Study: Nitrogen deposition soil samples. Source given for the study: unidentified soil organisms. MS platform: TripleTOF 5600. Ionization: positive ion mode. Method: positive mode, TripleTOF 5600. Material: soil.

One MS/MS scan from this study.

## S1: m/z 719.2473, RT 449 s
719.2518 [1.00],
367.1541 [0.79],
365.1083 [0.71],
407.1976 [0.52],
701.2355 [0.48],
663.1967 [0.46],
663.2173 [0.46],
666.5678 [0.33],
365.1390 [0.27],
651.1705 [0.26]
Tentative formulas, best first: C34H40FN2O14+ 0.53; C42H39O11+ 0.33; C37H39N2O13+ 0.10. The first would be C34H39FN2O14 as [M+H]+. Neutral losses: H2O to 701.2355.
